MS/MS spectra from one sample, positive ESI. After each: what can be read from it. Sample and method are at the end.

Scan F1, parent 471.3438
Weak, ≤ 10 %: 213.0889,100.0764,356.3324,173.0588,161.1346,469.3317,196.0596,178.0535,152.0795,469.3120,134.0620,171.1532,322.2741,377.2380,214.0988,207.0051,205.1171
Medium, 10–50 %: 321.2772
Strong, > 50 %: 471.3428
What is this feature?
Ion formula probably C28H48NaO4+. Estimated probability 0.60. Eluted at 566 s.
Assigned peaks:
- 161.1346 C12H17+
- 173.0588 C9H10NaO2+
- 213.0889 C12H14NaO2+
- 321.2772 C19H38NaO2+
- 471.3428 precursor

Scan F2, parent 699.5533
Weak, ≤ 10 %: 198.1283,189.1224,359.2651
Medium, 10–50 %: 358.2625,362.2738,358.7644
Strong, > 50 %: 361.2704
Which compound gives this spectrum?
Ranked ion formulas (unconfirmed): C39H75N2O8+ (score 0.29, explains 83%). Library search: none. Eluted at 569 s.

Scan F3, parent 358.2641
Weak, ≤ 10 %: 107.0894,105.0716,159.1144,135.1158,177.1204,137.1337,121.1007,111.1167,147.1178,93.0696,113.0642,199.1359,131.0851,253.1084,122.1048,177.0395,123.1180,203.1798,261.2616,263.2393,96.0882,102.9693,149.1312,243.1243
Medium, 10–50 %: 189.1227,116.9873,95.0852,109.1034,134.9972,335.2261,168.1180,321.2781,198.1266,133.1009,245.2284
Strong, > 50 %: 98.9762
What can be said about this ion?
Fragments with one fitting formula: 147.1178 C11H15+, 137.1337 C10H17+, 123.1180 C9H15+, 111.1167 C8H15+, 105.0716 C8H9+. No confident formula. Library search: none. Eluted at 570 s.

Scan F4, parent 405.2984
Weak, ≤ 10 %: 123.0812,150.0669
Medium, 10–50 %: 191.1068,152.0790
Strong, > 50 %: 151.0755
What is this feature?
Tentatively 11'-Carboxy-gamma-chromanol, Cc1c(O)cc2c(c1C)OC(C)(CCCC(C)CCCC(C)CCC(=O)O)CC2 or a related isomer (C25H40O4, [M+H]+). Estimated probability 0.68. Eluted at 576 s.
Candidates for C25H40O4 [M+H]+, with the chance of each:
- 11'-Carboxy-gamma-chromanol, Cc1c(O)cc2c(c1C)OC(C)(CCCC(C)CCCC(C)CCC(=O)O)CC2: 0.68
- other: 0.32
Assigned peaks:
- 123.0812 C8H11O+
- 151.0755 C9H11O2+
- 191.1068 C12H15O2+

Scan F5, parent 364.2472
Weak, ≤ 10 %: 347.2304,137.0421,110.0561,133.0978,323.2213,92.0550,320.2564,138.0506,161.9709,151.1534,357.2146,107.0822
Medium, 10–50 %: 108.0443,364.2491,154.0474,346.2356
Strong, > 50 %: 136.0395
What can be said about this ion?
C21H34NO4+; most likely C21H33NO4 as [M+H]+. No structure assigned. This scan alone may not settle the call. Estimated probability 0.73. Eluted at 578 s.
Candidates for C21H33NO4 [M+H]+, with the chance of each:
- 2-hydroxy-5-(tetradecanoylamino)benzoic acid, CCCCCCCCCCCCCC(=O)Nc1ccc(O)c(C(=O)O)c1: 0.14
- other: 0.86
Assigned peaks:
- 108.0443 C6H6NO+
- 136.0395 C7H6NO2+
- 323.2213 C19H31O4+
- 364.2491 precursor

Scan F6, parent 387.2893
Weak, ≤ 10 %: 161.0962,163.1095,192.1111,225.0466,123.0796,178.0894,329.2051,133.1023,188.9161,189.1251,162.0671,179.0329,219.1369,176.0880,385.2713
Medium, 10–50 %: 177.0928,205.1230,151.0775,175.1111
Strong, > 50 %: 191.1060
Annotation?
Ion formula probably C25H39O3+. This scan alone may not settle the call. Eluted at 578 s.

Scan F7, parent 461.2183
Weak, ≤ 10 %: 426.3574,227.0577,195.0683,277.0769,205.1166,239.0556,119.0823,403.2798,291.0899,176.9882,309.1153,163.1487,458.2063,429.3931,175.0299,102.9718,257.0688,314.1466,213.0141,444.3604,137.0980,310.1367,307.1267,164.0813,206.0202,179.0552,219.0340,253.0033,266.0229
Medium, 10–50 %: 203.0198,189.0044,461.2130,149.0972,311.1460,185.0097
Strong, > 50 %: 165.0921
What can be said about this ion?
Ion formula probably C25H33O8+. Estimated probability 0.52. Eluted at 579 s.
Assigned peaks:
- 137.0980 C9H13O+
- 149.0972 C10H13O+
- 163.1487 C12H19+
- 165.0921 C10H13O2+
- 179.0552 C6H11O6+
- 185.0097 C7H5O6+
- 189.0044 C6H5O7+
- 203.0198 C7H7O7+
- 227.0577 C10H11O6+
- 239.0556 C11H11O6+
- 257.0688 C11H13O7+
- 291.0899 C15H15O6+
- 311.1460 C23H19O+

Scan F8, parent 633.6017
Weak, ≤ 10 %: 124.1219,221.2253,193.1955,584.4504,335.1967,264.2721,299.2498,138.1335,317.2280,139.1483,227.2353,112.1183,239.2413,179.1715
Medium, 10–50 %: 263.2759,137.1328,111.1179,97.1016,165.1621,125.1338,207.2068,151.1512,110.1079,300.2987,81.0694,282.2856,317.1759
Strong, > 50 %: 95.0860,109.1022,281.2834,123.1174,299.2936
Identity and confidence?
Fragments with one fitting formula: 137.1328 C10H17+, 125.1338 C9H17+, 123.1174 C9H15+, 111.1179 C8H15+, 109.1022 C8H13+, 97.1016 C7H13+, 95.0860 C7H11+. No confident formula. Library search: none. Eluted at 592 s.

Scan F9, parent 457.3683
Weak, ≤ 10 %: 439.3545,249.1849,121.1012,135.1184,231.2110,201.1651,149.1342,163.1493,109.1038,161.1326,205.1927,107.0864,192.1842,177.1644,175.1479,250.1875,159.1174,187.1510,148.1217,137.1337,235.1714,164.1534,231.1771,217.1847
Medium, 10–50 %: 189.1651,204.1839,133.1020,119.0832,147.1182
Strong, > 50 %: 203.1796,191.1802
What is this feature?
Tentatively Oleanolic acid, CC1(C)CCC2(C(=O)O)CCC3(C)C(=CCC4C5(C)CCC(O)C(C)(C)C5CCC43C)C2C1 or a related isomer (C30H48O3, [M+H]+). Class: Prenol lipids. Estimated probability 0.67. Eluted at 594 s.
Candidates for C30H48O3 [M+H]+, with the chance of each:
- Oleanolic acid, CC1(C)CCC2(C(=O)O)CCC3(C)C(=CCC4C5(C)CCC(O)C(C)(C)C5CCC43C)C2C1: 0.11
- Ursolic acid, CC1CCC2(C(=O)O)CCC3(C)C(=CCC4C5(C)CCC(O)C(C)(C)C5CCC43C)C2C1C: 0.11
- Katonic acid, CC1(C(=O)O)CCC2(C)CCC3(C)C(=CCC4C5(C)CCC(O)C(C)(C)C5CCC43C)C2C1: 0.07
- Ursolic acid (Malol), CC1CC(C(=O)O)C2CCC3(C)C(=CCC4C5(C)CCC(O)C(C)(C)C5CCC43C)C2C1C: 0.05
- Oleanolic Acid (Caryophyllin), CC1(C)CC(C(=O)O)C2CCC3(C)C(=CCC4C5(C)CCC(O)C(C)(C)C5CCC43C)C2C1: 0.05
- other: 0.61
Assigned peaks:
- 107.0864 C8H11+
- 121.1012 C9H13+
- 133.1020 C10H13+
- 135.1184 C10H15+
- 137.1337 C10H17+
- 147.1182 C11H15+
- 149.1342 C11H17+
- 159.1174 C12H15+
- 161.1326 C12H17+
- 163.1493 C12H19+
- 175.1479 C13H19+
- 177.1644 C13H21+
- 189.1651 C14H21+
- 191.1802 C14H23+
- 201.1651 C15H21+
- 203.1796 C15H23+
- 231.1771 C16H23O+
- 231.2110 C17H27+
- 235.1714 C15H23O2+
- 249.1849 C16H25O2+

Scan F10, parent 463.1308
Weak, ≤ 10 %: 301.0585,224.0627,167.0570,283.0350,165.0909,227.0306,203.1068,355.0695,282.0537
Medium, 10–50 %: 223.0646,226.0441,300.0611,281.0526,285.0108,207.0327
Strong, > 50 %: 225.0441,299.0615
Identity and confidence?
No confident formula. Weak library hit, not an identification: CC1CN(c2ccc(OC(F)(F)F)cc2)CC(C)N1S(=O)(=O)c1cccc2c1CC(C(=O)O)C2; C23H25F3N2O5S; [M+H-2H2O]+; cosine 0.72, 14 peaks. Eluted at 601 s.

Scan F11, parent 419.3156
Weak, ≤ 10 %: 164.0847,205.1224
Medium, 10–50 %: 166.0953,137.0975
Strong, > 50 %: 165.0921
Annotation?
C26H43O4+; most likely C26H42O4 as [M+H]+. No structure assigned. Estimated probability 0.76. Eluted at 619 s.
Candidates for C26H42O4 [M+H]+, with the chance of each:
- 11'-Carboxy-alpha-chromanol, Cc1c(C)c2c(c(C)c1O)CCC(C)(CCCC(C)CCCC(C)CCC(=O)O)O2: 0.50
- CCCCCCOCCCCCCC(=O)C1(C)CCc2c(C)c(O)c(C)c(C)c2O1: 0.03
- other: 0.47
Assigned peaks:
- 137.0975 C9H13O+
- 165.0921 C10H13O2+
- 205.1224 C13H17O2+

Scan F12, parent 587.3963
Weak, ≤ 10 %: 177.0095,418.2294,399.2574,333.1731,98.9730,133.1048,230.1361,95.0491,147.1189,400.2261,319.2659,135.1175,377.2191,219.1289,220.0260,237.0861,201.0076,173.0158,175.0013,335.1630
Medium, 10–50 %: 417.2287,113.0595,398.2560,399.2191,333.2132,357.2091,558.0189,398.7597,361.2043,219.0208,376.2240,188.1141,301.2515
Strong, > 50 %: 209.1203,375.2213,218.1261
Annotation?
Fragments with one fitting formula: 147.1189 C11H15+, 135.1175 C10H15+. No confident formula. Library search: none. Eluted at 625 s.

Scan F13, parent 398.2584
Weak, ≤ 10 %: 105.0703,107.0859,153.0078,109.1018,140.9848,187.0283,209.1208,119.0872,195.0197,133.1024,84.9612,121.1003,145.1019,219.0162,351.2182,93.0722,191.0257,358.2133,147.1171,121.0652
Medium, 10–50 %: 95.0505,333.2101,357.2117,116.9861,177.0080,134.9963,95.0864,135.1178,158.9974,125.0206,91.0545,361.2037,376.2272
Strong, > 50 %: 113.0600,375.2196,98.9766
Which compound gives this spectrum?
Fragments with one fitting formula: 147.1171 C11H15+, 145.1019 C11H13+, 135.1178 C10H15+, 133.1024 C10H13+, 119.0872 C9H11+, 109.1018 C8H13+, 107.0859 C8H11+, 105.0703 C8H9+, 95.0864 C7H11+, 95.0505 C6H7O+, 91.0545 C7H7+. No confident formula. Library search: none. Eluted at 626 s.

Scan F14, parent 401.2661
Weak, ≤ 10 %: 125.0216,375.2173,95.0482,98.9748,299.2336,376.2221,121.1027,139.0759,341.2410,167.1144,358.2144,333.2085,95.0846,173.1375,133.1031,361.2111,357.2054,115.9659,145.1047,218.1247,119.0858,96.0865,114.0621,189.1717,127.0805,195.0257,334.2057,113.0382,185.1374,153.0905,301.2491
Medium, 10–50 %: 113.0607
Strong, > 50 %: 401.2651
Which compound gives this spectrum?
C23H38NaO4+; most likely C23H38O4 as [M+Na]+. No structure assigned. Estimated probability 0.87. Eluted at 626 s.
Candidates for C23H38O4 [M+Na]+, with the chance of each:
- Persenone A, CCCCCC=CCC=CCCCCCC=CC(=O)CC(O)COC(C)=O: 0.07
- CCC=CC=CC=CCCCCCCCCC1(C)CC(C)(CC(=O)O)OO1: 0.06
- other: 0.87
Assigned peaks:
- 95.0482 C4H8NaO+
- 113.0382 C9H5+
- 113.0607 C6H9O2+
- 119.0858 C9H11+
- 121.1027 C9H13+
- 125.0216 C4H6NaO3+
- 139.0759 C8H11O2+
- 153.0905 C7H14NaO2+
- 357.2054 C20H30NaO4+
- 401.2651 precursor

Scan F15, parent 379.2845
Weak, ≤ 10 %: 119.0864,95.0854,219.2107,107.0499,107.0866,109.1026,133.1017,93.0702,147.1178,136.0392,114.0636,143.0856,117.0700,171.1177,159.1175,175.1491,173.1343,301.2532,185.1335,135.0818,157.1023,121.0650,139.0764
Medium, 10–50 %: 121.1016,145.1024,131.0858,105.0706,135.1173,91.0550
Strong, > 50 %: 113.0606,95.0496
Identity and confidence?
C23H39O4+; most likely C23H38O4 as [M+H]+. No structure assigned. Estimated probability 0.71. Eluted at 627 s.
Candidates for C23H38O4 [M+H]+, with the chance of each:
- Persenone A, CCCCCC=CCC=CCCCCCC=CC(=O)CC(O)COC(C)=O: 0.49
- other: 0.51
Assigned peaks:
- 91.0550 C7H7+
- 93.0702 C7H9+
- 95.0496 C6H7O+
- 95.0854 C7H11+
- 105.0706 C8H9+
- 107.0499 C7H7O+
- 107.0866 C8H11+
- 109.1026 C8H13+
- 113.0606 C6H9O2+
- 117.0700 C9H9+
- 119.0864 C9H11+
- 121.0650 C8H9O+
- 121.1016 C9H13+
- 131.0858 C10H11+
- 133.1017 C10H13+
- 135.0818 C9H11O+
- 135.1173 C10H15+
- 139.0764 C8H11O2+
- 143.0856 C11H11+
- 145.1024 C11H13+
- 147.1178 C11H15+
- 157.1023 C12H13+
- 159.1175 C12H15+
- 171.1177 C13H15+
- 173.1343 C13H17+
- 175.1491 C13H19+
- 185.1335 C14H17+
- 219.2107 C16H27+
- 301.2532 C21H33O+

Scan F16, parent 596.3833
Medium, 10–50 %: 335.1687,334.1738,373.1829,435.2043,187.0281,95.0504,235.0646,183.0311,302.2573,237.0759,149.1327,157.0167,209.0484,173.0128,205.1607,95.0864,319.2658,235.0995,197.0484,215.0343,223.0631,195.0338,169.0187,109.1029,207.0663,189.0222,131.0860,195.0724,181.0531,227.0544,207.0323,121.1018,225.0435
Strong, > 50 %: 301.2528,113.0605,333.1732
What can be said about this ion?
Fragments with one fitting formula: 131.0860 C10H11+, 121.1018 C9H13+, 109.1029 C8H13+, 95.0864 C7H11+, 95.0504 C6H7O+. No confident formula. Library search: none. Eluted at 627 s.

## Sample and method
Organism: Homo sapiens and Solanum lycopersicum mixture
Instrument: maXis
Study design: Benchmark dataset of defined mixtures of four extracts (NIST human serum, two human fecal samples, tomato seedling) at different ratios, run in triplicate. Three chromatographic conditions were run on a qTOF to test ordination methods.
This injection: serum percent: 75; extract: 70/30 methanol/water, SPE Oasis HLB; material: mixture of human serum (NIST SRM 1950), human fecal extracts and tomato seedling extract
Data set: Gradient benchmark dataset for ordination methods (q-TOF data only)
